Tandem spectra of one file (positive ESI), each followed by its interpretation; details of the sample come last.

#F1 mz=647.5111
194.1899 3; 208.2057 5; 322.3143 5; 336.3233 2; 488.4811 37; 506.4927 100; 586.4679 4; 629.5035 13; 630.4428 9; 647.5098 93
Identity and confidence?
A weak lead: PE-Cer 33:1;O2, C35H71N2O6P, [M+H]+. Eluted at 5.8 min.
Fragment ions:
647.5098 = C35H72N2O6P+ (precursor)
629.5035 = C35H70N2O5P+ loss of H2O
506.4927 = C33H64NO2+ loss of C2H8NO4P
488.4811 = C33H62NO+ loss of C2H10NO5P
208.2057 = C14H26N+

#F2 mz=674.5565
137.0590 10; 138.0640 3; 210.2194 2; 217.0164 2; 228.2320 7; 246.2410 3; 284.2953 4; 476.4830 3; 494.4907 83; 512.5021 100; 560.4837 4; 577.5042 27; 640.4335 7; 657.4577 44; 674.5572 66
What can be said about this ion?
A weak lead: HexCer 32:0;O2, C38H75NO8, [M+H]+. Eluted at 5.8 min.
Fragment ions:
674.5572 = C38H76NO8+ (precursor)
577.5042 = C33H69O7+ loss of C5H7NO
512.5021 = C32H66NO3+ loss of C6H10O5
494.4907 = C32H64NO2+ loss of C6H12O6
284.2953 = C18H38NO+
228.2320 = C14H30NO+
137.0590 = C8H9O2+

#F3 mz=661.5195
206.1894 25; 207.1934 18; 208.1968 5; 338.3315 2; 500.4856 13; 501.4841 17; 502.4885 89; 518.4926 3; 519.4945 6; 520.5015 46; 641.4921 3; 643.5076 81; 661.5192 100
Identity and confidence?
A weak lead: PE-Cer 34:2;O2, C36H71N2O6P, [M+H]+. What was isolated is the M+2 isotope of that ion. Eluted at 5.8 min.

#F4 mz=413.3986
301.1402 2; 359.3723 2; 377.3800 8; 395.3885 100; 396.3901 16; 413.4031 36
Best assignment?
Ion formula probably C26H53O3+. Eluted at 5.9 min.
Fragment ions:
413.4031 = C26H53O3+ (precursor)
395.3885 = C26H51O2+ loss of H2O

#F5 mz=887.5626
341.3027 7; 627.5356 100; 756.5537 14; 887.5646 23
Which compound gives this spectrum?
A weak lead: PI 38:4, C47H83O13P, [M+H]+. Eluted at 5.9 min.
Fragment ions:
887.5646 = C47H84O13P+ (precursor)
627.5356 = C41H71O4+
341.3027 = C21H41O3+

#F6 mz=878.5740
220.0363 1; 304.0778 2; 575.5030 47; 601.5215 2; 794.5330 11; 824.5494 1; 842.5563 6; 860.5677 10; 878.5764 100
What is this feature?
Tentatively CCCCCC=CCC=CCCCCCCCC(=O)OC(COC(=O)CCCCCCCCCCCCCCC)COP(=O)(O)OCCNCC1(O)OCC(O)C(O)C1O or a related isomer (C45H84NO13P, [M+H]+). Eluted at 6.0 min.
Fragment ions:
878.5764 = C45H85NO13P+ (precursor)
860.5677 = C45H83NO12P+ loss of H2O
842.5563 = C45H81NO11P+ loss of 2 H2O
794.5330 = C44H77NO9P+ loss of CH8O4
575.5030 = C37H67O4+
Ranked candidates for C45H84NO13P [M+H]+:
CCCCCC=CCC=CCCCCCCCC(=O)OC(COC(=O)CCCCCCCCCCCCCCC)COP(=O)(O)OCCNCC1(O)OCC(O)C(O)C1O (41%)
CCCCCC=CCC=CCCCCCCCC(=O)OC(COC(=O)CCCCCCCCCCCCCCC)COP(=O)(O)OCCNC1OC(CO)C(O)C(O)C1O (3%)
none of these (56%)

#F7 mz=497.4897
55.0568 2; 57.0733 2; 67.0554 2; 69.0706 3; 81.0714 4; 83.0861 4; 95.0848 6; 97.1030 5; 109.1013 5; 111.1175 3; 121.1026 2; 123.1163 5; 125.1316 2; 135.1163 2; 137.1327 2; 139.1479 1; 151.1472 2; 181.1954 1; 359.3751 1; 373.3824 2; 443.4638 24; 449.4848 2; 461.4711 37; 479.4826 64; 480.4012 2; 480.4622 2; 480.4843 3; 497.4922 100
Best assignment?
Low-mass fragments fit 123.1163 C9H15+, 109.1013 C8H13+, 95.0848 C7H11+, 83.0861 C6H11+. Eluted at 6.0 min.

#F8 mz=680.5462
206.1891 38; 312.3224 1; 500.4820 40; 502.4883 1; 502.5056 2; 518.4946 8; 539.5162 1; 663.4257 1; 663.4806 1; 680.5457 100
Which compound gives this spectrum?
Probably HexCer 34:2;O2, C40H75NO8, as [M+H-H2O]+. Eluted at 6.1 min.
Fragment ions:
680.5457 = C40H74NO7+ (precursor)
518.4946 = C34H64NO2+ loss of C6H10O5
500.4820 = C34H62NO+ loss of C6H12O6
206.1891 = C14H24N+

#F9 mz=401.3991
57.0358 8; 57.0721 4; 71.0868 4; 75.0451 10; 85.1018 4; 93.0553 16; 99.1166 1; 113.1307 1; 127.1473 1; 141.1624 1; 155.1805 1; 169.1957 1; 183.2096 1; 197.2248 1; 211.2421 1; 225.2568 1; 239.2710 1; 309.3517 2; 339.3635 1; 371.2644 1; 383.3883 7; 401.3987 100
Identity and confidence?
A weak lead: MG O-22:0, C25H52O3, [M+H]+. Eluted at 6.1 min.
Fragment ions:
401.3987 = C25H53O3+ (precursor)
383.3883 = C25H51O2+ loss of H2O
339.3635 = C23H47O+ loss of C2H6O2
309.3517 = C22H45+ loss of C3H8O3
225.2568 = C16H33+ loss of C9H20O3
211.2421 = C15H31+ loss of C10H22O3
197.2248 = C14H29+
183.2096 = C13H27+
169.1957 = C12H25+
127.1473 = C9H19+
99.1166 = C7H15+
93.0553 = C3H9O3+
85.1018 = C6H13+

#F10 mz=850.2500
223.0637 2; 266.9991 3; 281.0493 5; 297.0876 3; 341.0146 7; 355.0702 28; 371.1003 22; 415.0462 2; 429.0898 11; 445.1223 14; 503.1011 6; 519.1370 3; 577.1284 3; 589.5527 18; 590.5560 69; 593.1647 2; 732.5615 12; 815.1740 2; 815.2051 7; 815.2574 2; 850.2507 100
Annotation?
Likely siloxane background ion. A better scan would help confirm this. Eluted at 6.2 min.

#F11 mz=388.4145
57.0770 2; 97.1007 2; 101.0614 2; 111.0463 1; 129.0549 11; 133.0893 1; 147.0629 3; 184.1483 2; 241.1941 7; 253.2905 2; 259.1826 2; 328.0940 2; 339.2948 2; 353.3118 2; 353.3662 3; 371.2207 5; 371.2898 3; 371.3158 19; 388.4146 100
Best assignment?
Low-mass fragments fit 129.0549 C6H9O3+, 97.1007 C7H13+. Eluted at 6.3 min.

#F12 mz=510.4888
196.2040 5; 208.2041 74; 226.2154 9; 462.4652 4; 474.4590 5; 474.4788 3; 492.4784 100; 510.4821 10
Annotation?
Ion C32H64NO3+, likely [M+H]+ of C32H63NO3; structure open. Likely class: Sphingolipids. A better scan would help confirm this. Eluted at 6.3 min.
Fragment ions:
510.4821 = C32H64NO3+ (precursor)
492.4784 = C32H62NO2+ loss of H2O
462.4652 = C31H60NO+ loss of CH4O2
226.2154 = C14H28NO+

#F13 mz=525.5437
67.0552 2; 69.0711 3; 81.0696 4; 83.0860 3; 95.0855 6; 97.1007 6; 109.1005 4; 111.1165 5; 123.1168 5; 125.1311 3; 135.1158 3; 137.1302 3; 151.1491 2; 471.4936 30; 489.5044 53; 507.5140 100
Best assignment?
Low-mass fragments fit 97.1007 C7H13+, 95.0855 C7H11+. Eluted at 6.3 min.

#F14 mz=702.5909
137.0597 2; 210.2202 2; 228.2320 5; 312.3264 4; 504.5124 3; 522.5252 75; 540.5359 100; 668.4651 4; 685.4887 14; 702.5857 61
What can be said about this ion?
Probably HexCer 34:0;O2, C40H79NO8, as [M+H]+. Eluted at 6.5 min.
Fragment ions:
702.5857 = C40H80NO8+ (precursor)
540.5359 = C34H70NO3+ loss of C6H10O5
522.5252 = C34H68NO2+ loss of C6H12O6
228.2320 = C14H30NO+

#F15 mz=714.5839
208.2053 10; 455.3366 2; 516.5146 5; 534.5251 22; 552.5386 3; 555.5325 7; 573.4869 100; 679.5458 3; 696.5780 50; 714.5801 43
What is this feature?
Ion formula C41H80NO8+; adduct and structure open. Eluted at 6.7 min.

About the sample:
Source: Aedes albopictus
Time: 11 days post-oviposition
Treatment: long day photoperiod (16h light:8h dark), non-diapause
Method: QTOF positive mode
Material: eggs
Dataset: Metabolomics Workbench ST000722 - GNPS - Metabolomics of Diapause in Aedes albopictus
Keywords: Metabolomics Workbench, ST000722, MS analysis
